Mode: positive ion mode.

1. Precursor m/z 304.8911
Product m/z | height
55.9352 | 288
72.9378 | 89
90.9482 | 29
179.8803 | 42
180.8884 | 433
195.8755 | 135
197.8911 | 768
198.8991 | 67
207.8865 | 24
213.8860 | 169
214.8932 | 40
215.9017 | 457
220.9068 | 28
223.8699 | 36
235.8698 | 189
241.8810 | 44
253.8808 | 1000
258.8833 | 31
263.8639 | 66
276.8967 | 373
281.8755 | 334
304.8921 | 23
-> Reads as inorganic or metal-containing ion. Retention time: 6.6 min.

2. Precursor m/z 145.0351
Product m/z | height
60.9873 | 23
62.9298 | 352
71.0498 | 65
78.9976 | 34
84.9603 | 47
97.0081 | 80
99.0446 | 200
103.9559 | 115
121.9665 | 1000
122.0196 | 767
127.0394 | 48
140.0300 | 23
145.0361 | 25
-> Unassigned. Retention time: 6.7 min.

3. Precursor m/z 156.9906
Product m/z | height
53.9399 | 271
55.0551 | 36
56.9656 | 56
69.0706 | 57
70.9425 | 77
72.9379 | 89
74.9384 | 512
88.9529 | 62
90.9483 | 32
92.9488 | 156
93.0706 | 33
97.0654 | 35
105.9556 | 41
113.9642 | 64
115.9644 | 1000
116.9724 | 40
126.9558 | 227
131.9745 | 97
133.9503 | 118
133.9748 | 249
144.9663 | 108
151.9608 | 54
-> Reads as inorganic or metal-containing ion. Retention time: 6.6 min.

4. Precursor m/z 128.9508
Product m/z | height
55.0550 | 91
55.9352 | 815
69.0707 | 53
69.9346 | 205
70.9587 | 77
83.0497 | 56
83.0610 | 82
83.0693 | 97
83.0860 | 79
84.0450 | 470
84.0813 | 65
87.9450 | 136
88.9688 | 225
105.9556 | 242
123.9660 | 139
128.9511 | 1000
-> Tentative composition C2H3Cl2O2+. Some main peaks are unassigned, so the spectrum may be mixed. Retention time: 6.6 min.

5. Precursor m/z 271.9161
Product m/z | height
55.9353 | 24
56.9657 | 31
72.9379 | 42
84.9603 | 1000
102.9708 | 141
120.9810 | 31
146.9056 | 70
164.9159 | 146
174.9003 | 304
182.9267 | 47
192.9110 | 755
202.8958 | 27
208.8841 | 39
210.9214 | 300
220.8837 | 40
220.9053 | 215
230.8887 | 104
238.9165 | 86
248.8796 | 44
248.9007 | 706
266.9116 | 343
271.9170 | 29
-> Reads as inorganic or metal-containing ion. Retention time: 6.7 min.

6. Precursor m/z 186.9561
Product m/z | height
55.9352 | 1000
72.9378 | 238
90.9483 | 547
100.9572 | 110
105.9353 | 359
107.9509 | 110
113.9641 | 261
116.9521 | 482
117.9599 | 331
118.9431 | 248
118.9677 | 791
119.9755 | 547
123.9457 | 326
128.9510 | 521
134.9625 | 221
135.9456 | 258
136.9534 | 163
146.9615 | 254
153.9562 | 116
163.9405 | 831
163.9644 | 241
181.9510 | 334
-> Reads as inorganic or metal-containing ion. Retention time: 6.6 min.

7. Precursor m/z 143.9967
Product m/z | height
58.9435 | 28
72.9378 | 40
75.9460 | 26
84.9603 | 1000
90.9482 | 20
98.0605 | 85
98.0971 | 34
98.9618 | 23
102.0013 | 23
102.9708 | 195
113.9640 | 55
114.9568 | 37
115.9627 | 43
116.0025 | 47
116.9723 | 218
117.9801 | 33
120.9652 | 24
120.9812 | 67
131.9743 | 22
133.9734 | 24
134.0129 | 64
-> Reads as inorganic or metal-containing ion. Retention time: 6.7 min.

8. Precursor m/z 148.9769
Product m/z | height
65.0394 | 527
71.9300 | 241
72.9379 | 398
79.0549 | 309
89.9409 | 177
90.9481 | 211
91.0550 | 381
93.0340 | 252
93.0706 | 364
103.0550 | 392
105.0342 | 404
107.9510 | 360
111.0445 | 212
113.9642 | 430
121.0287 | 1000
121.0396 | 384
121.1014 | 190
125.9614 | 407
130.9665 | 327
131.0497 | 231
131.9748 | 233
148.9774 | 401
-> Reads as inorganic or metal-containing ion. A better scan would help confirm this. Retention time: 6.6 min.

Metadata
Source: Mus musculus
Acquired on: Q Exactive Plus
Method: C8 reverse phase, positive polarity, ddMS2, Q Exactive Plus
Latitude and longitude as deposited: 35.19 N, 97.44 W
Health: influenza
Material: lung tissue
Treatment: influenza A virus infection
Extract: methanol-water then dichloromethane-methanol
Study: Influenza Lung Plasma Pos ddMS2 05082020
